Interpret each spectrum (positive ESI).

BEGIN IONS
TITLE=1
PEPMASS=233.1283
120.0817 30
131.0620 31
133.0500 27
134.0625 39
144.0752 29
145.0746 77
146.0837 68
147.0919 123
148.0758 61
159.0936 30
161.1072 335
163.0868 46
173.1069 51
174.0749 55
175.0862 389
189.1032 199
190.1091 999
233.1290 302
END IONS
C13H17N2O2+; most likely C13H16N2O2 as [M+H]+. No structure assigned. RT 3.3 min.
Peak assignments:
- 233.1290 precursor
- 190.1091 C11H14N2O+•
- 189.1032 C11H13N2O+ loss of C2H4O
- 175.0862 C10H11N2O+ loss of C3H6O
- 173.1069 C11H13N2+ loss of C2H4O2
- 163.0868 C9H11N2O+ loss of C4H6O
- 161.1072 C10H13N2+ loss of C3H4O2
- 148.0758 C9H10NO+ loss of C4H7NO
- 147.0919 C9H11N2+ loss of C4H6O2

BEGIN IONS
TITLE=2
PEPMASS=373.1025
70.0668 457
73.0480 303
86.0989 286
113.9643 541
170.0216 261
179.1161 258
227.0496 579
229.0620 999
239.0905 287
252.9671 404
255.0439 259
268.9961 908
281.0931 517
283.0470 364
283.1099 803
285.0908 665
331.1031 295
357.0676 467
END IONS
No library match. No formula scored well. Precursor loses C8H13NO5 to 170.0216. RT 3.3 min.

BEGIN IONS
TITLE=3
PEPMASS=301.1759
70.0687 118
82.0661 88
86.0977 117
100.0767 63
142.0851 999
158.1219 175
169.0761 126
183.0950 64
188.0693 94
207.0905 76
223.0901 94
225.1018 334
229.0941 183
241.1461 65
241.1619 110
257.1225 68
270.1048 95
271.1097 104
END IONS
Best ion formula, uncertain: C14H25N2O5+. The call may need more than this one scan. RT 3.4 min.
Peak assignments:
- 229.0941 C10H15NO5+•
- 188.0693 C11H10NO2+
- 169.0761 C11H9N2+
- 142.0851 C7H12NO2+
- 100.0767 C5H10NO+
- 82.0661 C5H8N+

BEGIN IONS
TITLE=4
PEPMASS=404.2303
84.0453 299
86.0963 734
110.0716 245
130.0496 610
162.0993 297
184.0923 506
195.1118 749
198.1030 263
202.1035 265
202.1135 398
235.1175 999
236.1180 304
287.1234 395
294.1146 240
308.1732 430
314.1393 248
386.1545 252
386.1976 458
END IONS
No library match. No formula scored well. By mass alone: 130.0496 C5H8NO3+, 86.0963 C5H12N+, 84.0453 C4H6NO+. RT 3.3 min.

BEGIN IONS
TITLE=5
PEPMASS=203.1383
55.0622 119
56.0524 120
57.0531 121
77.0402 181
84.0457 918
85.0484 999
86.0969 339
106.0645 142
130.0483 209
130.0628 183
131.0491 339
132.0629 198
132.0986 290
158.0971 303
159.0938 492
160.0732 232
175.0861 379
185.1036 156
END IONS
Best ion formula, uncertain: C9H19N2O3+. The call may need more than this one scan. Much of the strong signal is not assigned to this ion. RT 3.3 min.

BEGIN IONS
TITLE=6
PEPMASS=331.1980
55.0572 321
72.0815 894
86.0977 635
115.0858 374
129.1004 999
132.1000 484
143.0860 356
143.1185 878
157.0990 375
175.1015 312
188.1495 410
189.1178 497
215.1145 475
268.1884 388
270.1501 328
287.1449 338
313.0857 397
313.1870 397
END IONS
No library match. No formula scored well. Precursor loses H2O to 313.1870. By mass alone: 143.1185 C7H15N2O+, 115.0858 C5H11N2O+, 86.0977 C5H12N+, 72.0815 C4H10N+. RT 3.4 min.

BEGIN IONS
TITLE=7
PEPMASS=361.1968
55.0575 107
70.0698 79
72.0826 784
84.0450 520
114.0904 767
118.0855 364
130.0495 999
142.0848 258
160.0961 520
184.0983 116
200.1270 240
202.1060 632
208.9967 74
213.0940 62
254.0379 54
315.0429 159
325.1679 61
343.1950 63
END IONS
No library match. No formula scored well. By mass alone: 130.0495 C5H8NO3+, 118.0855 C5H12NO2+, 84.0450 C4H6NO+. RT 3.4 min.

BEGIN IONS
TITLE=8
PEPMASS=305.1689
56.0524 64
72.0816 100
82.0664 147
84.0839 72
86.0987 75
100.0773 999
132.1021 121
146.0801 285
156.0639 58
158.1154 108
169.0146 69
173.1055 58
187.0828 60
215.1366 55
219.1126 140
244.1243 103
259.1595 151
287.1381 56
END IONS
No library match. No formula scored well. By mass alone: 146.0801 C6H12NO3+, 82.0664 C5H8N+, 72.0816 C4H10N+. RT 3.3 min.

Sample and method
Source given for the study: vinegar
Instrument: Agilent 5977B,  TripleTOF5600
Material: commercial vinegar
Title: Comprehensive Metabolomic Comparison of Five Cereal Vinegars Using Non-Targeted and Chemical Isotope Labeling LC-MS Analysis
Tags: GC-MS, LC-MS
